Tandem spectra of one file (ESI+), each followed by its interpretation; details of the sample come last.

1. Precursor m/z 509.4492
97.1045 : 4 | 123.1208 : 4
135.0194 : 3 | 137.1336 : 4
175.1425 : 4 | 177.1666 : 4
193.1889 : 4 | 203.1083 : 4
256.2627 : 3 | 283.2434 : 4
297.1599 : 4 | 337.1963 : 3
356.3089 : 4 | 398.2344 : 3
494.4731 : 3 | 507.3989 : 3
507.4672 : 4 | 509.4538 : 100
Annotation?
Ion formula probably C32H61O4+. This ion alone may not settle the call. RT 505 s.

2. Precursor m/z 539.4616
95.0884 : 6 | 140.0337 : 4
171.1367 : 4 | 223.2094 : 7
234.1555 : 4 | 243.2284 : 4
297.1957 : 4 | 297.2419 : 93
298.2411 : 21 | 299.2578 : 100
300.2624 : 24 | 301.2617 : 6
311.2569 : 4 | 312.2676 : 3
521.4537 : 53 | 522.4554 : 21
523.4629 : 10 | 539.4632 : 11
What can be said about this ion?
C33H63O5+; most likely C33H62O5 as [M+H]+. No structure assigned. Likely class: Glycerolipids. RT 501 s.
Annotated peaks: 539.4632 = C33H63O5+ (precursor) | 521.4537 = C33H61O4+ (loss of H2O) | 299.2578 = C18H35O3+ | 297.2419 = C18H33O3+ | 171.1367 = C10H19O2+

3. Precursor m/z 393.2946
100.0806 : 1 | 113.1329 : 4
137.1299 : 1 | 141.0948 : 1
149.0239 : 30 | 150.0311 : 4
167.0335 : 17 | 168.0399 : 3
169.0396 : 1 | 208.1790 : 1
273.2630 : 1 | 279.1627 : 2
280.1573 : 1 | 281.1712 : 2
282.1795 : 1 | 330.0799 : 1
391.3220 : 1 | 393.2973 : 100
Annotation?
Ion formula probably C22H42NaO4+. This scan alone may not settle the call. RT 493 s.

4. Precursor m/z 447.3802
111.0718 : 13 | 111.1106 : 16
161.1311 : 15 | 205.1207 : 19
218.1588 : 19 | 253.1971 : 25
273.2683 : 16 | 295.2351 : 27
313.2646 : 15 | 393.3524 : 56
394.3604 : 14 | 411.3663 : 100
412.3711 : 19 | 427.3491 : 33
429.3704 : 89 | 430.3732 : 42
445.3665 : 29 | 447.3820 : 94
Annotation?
Ion formula probably C29H51O3+. RT 490 s.

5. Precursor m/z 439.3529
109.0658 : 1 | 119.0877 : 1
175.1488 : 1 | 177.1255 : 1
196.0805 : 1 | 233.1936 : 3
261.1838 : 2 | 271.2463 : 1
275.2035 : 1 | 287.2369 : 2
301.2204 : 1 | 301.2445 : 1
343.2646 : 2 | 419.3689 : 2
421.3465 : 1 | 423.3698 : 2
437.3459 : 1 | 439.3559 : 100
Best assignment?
Ion formula probably C30H47O2+. RT 487 s.

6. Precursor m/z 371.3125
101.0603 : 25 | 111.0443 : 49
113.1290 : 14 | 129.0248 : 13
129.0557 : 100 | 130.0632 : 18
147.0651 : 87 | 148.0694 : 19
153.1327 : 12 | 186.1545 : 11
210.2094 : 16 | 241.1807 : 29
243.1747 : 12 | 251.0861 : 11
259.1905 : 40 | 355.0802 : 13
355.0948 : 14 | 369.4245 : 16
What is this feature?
Tentatively Di(2-ethylhexyl) adipate, CCCCC(CC)COC(=O)CCCCC(=O)OCC(CC)CCCC (C22H42O4, [M+H]+). Likely class: Fatty Acyls. RT 494 s.
Ranked candidates for C22H42O4 [M+H]+: 0.67 Di(2-ethylhexyl) adipate, CCCCC(CC)COC(=O)CCCCC(=O)OCC(CC)CCCC | 0.05 bis(2,2,4-trimethylpentyl) hexanedioate, CC(C)CC(C)(C)COC(=O)CCCCC(=O)OCC(C)(C)CC(C)C | 0.04 Dioctyl adipate, CCCCCCCCOC(=O)CCCCC(=O)OCCCCCCCC | 0.24 other
Annotated peaks: 259.1905 = C14H27O4+ (loss of C8H16) | 241.1807 = C14H25O3+ (loss of C8H18O) | 147.0651 = C6H11O4+ | 129.0557 = C6H9O3+ | 111.0443 = C6H7O2+ | 101.0603 = C5H9O2+

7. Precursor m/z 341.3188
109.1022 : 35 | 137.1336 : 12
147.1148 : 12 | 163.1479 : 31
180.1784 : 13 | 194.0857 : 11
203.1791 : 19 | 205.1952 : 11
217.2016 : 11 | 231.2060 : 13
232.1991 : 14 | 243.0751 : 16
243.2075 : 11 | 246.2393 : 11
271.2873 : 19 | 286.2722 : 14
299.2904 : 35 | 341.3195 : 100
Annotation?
Ion formula probably C25H41+. RT 497 s.

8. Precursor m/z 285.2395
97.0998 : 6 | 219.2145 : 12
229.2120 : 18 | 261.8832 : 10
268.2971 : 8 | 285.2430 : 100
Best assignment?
Ion formula probably C17H33O3+. May be an in-source fragment. RT 504 s.

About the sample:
Organism or sample type: Staphylococcus aureus
Acquired on: maXis
Preparation in this study: Mouse samples and SA113 culture extracts (EtOAc/CHCl3 or MeOH) analysed by LC-MS on a maXis qTOF instrument.
Extract: methanol
Strain: SA113
Study: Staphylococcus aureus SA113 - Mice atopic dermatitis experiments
